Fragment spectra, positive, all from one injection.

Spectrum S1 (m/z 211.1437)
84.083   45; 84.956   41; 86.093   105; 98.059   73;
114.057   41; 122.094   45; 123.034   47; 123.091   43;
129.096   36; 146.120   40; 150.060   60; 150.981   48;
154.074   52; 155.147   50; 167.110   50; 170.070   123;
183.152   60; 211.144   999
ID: Composition C11H19N2O2+; not identified further. tR 0.8 min.

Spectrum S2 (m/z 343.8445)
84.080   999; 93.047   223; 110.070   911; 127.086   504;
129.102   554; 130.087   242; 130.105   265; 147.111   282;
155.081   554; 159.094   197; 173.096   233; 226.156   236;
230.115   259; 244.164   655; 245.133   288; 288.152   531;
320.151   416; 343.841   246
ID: Fragments with one fitting formula: 130.087 C6H12NO2+, 84.080 C5H10N+. Commonly read as 84.080 (lysine or pipecolate immonium), though other structures fit. tR 0.8 min.

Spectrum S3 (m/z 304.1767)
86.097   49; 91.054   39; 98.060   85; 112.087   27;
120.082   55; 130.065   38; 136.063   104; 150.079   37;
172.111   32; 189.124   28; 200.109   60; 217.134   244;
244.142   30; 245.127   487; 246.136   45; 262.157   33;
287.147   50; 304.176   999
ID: [M+H]+ of C15H21N5O2; probably N=C(N)NCCCC1NC(=O)C(Cc2ccccc2)NC1=O or a near isomer. (p = 0.72). tR 0.8 min.
Peak assignments: m/z 86.097 C5H12N+; m/z 91.054 C7H7+; m/z 98.060 C5H8NO+; m/z 112.087 C5H10N3+; m/z 130.065 C9H8N+; m/z 136.063 C7H8N2O+•; m/z 172.111 C12H14N+; m/z 217.134 C13H17N2O+ (C2H5N3O lost); m/z 245.127 C14H17N2O2+ (CH5N3 lost); m/z 304.176 precursor
Chance of each structure for C15H21N5O2 [M+H]+: N=C(N)NCCCC1NC(=O)C(Cc2ccccc2)NC1=O, p=0.72; other, p=0.28

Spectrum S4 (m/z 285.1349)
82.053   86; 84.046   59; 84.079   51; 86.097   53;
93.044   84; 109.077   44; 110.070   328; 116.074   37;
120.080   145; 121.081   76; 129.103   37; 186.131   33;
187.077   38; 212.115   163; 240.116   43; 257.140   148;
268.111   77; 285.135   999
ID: C15H17N4O2+; most likely C15H16N4O2 as [M+H]+. No structure assigned. (p = 0.75). tR 0.8 min.
Peak assignments: m/z 84.079 C5H10N+; m/z 86.097 C5H12N+; m/z 93.044 C5H5N2+; m/z 110.070 C5H8N3+; m/z 257.140 C14H17N4O+ (CO lost); m/z 285.135 precursor
Chance of each structure for C15H16N4O2 [M+H]+: CYCLO(-HIS-PHE), O=C1NC(Cc2cnc[nH]2)C(=O)NC1Cc1ccccc1, p=0.44; other, p=0.56

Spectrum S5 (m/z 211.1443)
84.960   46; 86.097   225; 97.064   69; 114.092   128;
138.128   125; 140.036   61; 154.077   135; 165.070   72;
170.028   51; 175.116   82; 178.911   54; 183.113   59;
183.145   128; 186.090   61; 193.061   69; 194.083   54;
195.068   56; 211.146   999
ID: Precursor loses C2H4 to 183.113. Fragments with one fitting formula: 138.128 C9H16N+, 114.092 C6H12NO+, 86.097 C5H12N+. Commonly read as 86.097 (leucine or isoleucine immonium), though other structures fit. tR 0.8 min.

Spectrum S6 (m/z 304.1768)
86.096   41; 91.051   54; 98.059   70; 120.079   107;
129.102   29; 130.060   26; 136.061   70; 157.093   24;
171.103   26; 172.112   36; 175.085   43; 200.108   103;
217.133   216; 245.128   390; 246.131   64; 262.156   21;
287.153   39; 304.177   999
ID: [M+H]+ of C15H21N5O2; probably N=C(N)NCCCC1NC(=O)C(Cc2ccccc2)NC1=O or a near isomer. (p = 0.76). tR 0.8 min.
Peak assignments: m/z 86.096 C5H12N+; m/z 98.059 C5H8NO+; m/z 129.102 C6H13N2O+; m/z 130.060 C4H8N3O2+; m/z 136.061 C5H6N5+; m/z 172.112 C12H14N+; m/z 175.085 C10H11N2O+; m/z 200.108 C13H14NO+; m/z 217.133 C13H17N2O+ (C2H5N3O lost); m/z 245.128 C14H17N2O2+ (CH5N3 lost); m/z 262.156 C14H20N3O2+ (CH2N2 lost); m/z 304.177 precursor
Chance of each structure for C15H21N5O2 [M+H]+: N=C(N)NCCCC1NC(=O)C(Cc2ccccc2)NC1=O, p=0.76; other, p=0.24

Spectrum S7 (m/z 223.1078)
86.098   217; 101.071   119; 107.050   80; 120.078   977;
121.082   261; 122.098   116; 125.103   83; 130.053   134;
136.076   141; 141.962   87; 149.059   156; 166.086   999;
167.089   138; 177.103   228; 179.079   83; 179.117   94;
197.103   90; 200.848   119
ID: [M+H]+ of C11H14N2O3; probably Glycyl-phenylalanine, NCC(=O)NC(Cc1ccccc1)C(=O)O or a near isomer. (p = 0.86). tR 0.8 min.
Peak assignments: m/z 101.071 C4H9N2O+; m/z 107.050 C7H7O+; m/z 130.053 C8H6N2+•; m/z 136.076 C8H10NO+ (C3H5NO2 lost); m/z 149.059 C9H9O2+ (C2H6N2O lost); m/z 166.086 C9H12NO2+ (C2H3NO lost); m/z 179.117 C10H15N2O+ (CO2 lost)
Chance of each structure for C11H14N2O3 [M+H]+: Glycyl-phenylalanine, NCC(=O)NC(Cc1ccccc1)C(=O)O, p=0.86; other, p=0.14

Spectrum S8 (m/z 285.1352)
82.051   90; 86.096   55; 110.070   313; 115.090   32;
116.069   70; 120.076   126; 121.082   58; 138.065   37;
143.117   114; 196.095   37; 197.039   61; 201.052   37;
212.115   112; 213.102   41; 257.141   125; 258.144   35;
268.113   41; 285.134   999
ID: Best ion formula, uncertain: C15H17N4O2+. (p = 0.58). tR 0.8 min.
Peak assignments: m/z 86.096 C5H12N+; m/z 110.070 C5H8N3+; m/z 138.065 C6H8N3O+; m/z 196.095 C8H12N4O2+•; m/z 201.052 C10H7N3O2+•; m/z 213.102 C13H13N2O+ (C2H4N2O lost); m/z 257.141 C14H17N4O+ (CO lost); m/z 285.134 precursor
Chance of each structure for C15H16N4O2 [M+H]+: CYCLO(-HIS-PHE), O=C1NC(Cc2cnc[nH]2)C(=O)NC1Cc1ccccc1, p=0.38; other, p=0.62

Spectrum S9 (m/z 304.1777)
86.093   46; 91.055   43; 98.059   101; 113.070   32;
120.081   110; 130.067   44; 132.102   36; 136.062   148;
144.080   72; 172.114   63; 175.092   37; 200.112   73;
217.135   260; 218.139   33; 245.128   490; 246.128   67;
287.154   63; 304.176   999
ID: [M+H]+ of C15H21N5O2; probably N=C(N)NCCCC1NC(=O)C(Cc2ccccc2)NC1=O or a near isomer. (p = 0.74). tR 0.8 min.
Peak assignments: m/z 113.070 C5H9N2O+; m/z 132.102 C6H14NO2+; m/z 136.062 C5H6N5+; m/z 144.080 C10H10N+; m/z 245.128 C14H17N2O2+ (CH5N3 lost); m/z 304.176 precursor
Chance of each structure for C15H21N5O2 [M+H]+: N=C(N)NCCCC1NC(=O)C(Cc2ccccc2)NC1=O, p=0.74; other, p=0.26

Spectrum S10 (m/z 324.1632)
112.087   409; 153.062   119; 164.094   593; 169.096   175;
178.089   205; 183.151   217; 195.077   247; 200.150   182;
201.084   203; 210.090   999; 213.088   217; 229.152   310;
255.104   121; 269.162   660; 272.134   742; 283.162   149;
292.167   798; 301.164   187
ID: No confident match or formula. tR 0.8 min.

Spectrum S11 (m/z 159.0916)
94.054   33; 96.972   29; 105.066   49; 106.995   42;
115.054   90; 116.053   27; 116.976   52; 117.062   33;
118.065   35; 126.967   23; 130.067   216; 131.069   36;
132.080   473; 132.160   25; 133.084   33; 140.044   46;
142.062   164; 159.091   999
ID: C10H11N2+; most likely C10H10N2 as [M+H]+. No structure assigned. This scan alone may not settle the call. (p = 0.90). tR 0.8 min.
Peak assignments: m/z 115.054 C9H7+ (CH4N2 lost); m/z 118.065 C8H8N+ (C2H3N lost); m/z 132.080 C9H10N+ (HCN lost); m/z 159.091 precursor
Chance of each structure for C10H10N2 [M+H]+: 1,2,3,4-tetrahydropyrrolo[2,3-b]indole, c1ccc2c3c([nH]c2c1)NCC3, p=0.26; 4-(1H-pyridin-4-ylidene)-1H-pyridine, C1=CC(=C2C=CNC=C2)C=CN1, p=0.06; 3-(aziridin-2-yl)-1H-indole, c1ccc2c(C3CN3)c[nH]c2c1, p=0.04; 1,2,3,4-tetrahydropyrrolo[3,4-b]indole, c1ccc2c3c([nH]c2c1)CNC3, p=0.04; 2-(1H-indol-3-yl)ethanimine, N=CCc1c[nH]c2ccccc12, p=0.03; other, p=0.57

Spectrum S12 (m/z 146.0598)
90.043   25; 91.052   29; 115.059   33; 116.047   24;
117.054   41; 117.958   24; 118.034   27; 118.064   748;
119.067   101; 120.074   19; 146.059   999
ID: Composition C9H8NO+; not identified further. This scan alone may not settle the call. (p = 0.98). tR 0.9 min.
Peak assignments: m/z 118.064 C8H8N+ (CO lost); m/z 146.059 precursor

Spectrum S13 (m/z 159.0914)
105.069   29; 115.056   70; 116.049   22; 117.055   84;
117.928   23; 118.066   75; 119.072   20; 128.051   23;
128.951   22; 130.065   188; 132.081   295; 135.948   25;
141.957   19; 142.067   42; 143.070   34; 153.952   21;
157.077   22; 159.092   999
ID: Composition C10H11N2+; not identified further. This scan alone may not settle the call. (p = 0.98). tR 0.9 min.
Peak assignments: m/z 105.069 C8H9+ (C2H2N2 lost); m/z 116.049 C8H6N+ (C2H5N lost); m/z 118.066 C8H8N+ (C2H3N lost); m/z 130.065 C9H8N+ (CH3N lost); m/z 132.081 C9H10N+ (HCN lost); m/z 159.092 precursor
Chance of each structure: 1,2,3,4-tetrahydropyrrolo[2,3-b]indole, c1ccc2c3c([nH]c2c1)NCC3 as [M+H]+, p=0.17; 2-amino-1-(1H-indol-3-yl)ethanol, NCC(O)c1c[nH]c2ccccc12 as [M+H-H2O]+, p=0.03; other, p=0.80

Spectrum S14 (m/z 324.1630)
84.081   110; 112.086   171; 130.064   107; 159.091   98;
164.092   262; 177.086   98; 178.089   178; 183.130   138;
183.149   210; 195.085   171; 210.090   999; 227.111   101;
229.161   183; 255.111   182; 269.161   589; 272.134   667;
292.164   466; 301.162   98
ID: Fragments with one fitting formula: 130.064 C9H8N+, 84.081 C5H10N+. tR 0.9 min.

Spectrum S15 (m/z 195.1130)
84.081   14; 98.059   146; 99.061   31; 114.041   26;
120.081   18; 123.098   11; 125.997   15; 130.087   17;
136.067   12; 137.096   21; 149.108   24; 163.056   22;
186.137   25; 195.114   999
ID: Best ion formula, uncertain: C10H15N2O2+. (p = 0.73). tR 0.9 min.
Peak assignments: m/z 84.081 C5H10N+; m/z 98.059 C5H8NO+ (C5H7NO lost); m/z 137.096 C9H13O+ (CH2N2O lost); m/z 149.108 C9H13N2+ (CH2O2 lost); m/z 195.114 precursor

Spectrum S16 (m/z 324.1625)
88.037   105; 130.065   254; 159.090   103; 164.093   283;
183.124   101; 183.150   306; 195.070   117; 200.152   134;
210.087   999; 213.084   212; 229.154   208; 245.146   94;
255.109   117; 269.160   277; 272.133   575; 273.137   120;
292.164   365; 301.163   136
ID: Fragments with one fitting formula: 130.065 C9H8N+. Commonly read as 130.065 (indole methylene), though other structures fit. tR 0.9 min.

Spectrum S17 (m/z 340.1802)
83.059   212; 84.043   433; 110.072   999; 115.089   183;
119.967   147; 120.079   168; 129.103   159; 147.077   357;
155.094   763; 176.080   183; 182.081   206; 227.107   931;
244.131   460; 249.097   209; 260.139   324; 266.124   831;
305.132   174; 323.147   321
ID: Not annotated. tR 0.9 min.

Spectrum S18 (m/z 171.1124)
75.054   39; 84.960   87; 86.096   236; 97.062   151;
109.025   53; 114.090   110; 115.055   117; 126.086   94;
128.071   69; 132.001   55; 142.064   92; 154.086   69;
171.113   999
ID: Composition C8H15N2O2+; not identified further. This scan alone may not settle the call. tR 0.9 min.

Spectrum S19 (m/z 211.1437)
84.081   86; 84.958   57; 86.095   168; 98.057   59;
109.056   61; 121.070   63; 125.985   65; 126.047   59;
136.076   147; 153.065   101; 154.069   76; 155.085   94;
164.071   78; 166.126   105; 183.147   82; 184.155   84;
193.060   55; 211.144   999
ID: Composition C11H19N2O2+; not identified further. tR 0.9 min.

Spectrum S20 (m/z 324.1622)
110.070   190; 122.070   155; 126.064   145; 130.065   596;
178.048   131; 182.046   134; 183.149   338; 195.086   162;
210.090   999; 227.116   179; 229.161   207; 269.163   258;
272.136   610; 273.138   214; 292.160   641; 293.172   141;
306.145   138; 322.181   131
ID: Fragments with one fitting formula: 130.065 C9H8N+. Commonly read as 130.065 (indole methylene), though other structures fit. tR 0.9 min.

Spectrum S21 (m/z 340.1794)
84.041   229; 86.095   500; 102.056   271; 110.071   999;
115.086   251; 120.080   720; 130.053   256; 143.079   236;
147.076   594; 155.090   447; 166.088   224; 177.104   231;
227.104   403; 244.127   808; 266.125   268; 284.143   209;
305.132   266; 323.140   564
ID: Best ion formula, uncertain: C18H22N5O2+. This scan alone may not settle the call. tR 0.9 min.

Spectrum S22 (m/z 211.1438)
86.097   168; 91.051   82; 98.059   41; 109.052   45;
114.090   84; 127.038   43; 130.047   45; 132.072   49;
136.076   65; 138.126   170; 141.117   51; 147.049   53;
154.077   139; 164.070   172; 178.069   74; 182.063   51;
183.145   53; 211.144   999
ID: Composition C11H19N2O2+; not identified further. tR 0.9 min.

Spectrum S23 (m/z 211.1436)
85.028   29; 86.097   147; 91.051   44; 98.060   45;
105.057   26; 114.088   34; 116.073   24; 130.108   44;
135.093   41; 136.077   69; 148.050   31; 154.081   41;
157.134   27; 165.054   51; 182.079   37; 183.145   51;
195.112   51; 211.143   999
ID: Composition C11H19N2O2+; not identified further. This scan alone may not settle the call. tR 0.9 min.

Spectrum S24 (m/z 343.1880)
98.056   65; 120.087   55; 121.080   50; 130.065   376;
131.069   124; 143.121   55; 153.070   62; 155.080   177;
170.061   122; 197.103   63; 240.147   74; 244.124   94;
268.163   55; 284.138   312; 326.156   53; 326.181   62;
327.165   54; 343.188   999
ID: Best ion formula, uncertain: C17H23N6O2+. (p = 0.60). tR 0.9 min.
Peak assignments: m/z 130.065 C9H8N+; m/z 153.070 C12H9+; m/z 197.103 C8H13N4O2+; m/z 240.147 C15H18N3+; m/z 268.163 C11H20N6O2+•; m/z 284.138 C16H18N3O2+ (CH5N3 lost); m/z 343.188 precursor
Chance of each structure for C17H22N6O2 [M+H]+: NC(N)=NCCCC1NC(=O)C(Cc2c[nH]c3ccccc23)NC1=O, p=0.14; COC1(CO)CCN(c2nnnn2Cc2cccc3[nH]ccc23)CC1, p=0.03; other, p=0.83

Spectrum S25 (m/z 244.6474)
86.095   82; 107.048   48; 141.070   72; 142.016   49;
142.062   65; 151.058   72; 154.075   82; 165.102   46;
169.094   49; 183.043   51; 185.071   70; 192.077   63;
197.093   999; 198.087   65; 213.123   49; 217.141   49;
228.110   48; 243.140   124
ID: Unassigned. tR 0.9 min.

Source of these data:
Organism listed for the study: Homo sapiens
Acquired on: maXis
Run details: medium: reinforced clostridial medium; material: culture supernatant; setting: aerobic; method: C18 reverse phase, positive ESI, maXis Impact HD; strain: Enterococcus faecalis S613; extract: SPE, 100% methanol elution
Dataset: HMP cultures full set
